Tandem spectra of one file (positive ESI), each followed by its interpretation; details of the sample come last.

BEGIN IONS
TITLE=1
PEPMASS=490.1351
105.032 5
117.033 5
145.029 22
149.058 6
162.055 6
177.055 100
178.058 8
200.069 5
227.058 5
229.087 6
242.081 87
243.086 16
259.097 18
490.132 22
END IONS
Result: Unknown. Retention time: 3.5 min.

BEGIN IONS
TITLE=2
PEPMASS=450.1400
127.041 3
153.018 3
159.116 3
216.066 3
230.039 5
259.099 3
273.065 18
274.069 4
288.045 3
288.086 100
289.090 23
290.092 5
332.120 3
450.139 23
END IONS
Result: Best ion formula, uncertain: C21H24NO10+. A better scan would help confirm this. (p = 0.82). Retention time: 3.5 min.
Fragment ions: 288.086 C15H14NO5+; 450.139 precursor

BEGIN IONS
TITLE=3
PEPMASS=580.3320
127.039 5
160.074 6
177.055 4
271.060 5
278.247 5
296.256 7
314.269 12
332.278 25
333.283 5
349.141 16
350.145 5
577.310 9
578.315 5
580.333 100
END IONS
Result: Best ion formula, uncertain: C27H50NO12+. (p = 0.58). Retention time: 3.5 min.
Fragment ions: 127.039 C6H7O3+; 177.055 C10H9O3+; 271.060 C15H11O5+; 278.247 C18H32NO+; 314.269 C18H36NO3+; 332.278 C18H38NO4+; 580.333 precursor

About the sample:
Organism: Citrus sinensis
MS platform: maXis 4G
Preparation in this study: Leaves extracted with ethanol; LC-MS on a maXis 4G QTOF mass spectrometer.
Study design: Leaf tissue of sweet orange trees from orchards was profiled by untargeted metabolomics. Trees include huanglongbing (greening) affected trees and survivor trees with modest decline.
Method: maXis 4G LC-MS
Material: leaf
Extract: ethanol
Title: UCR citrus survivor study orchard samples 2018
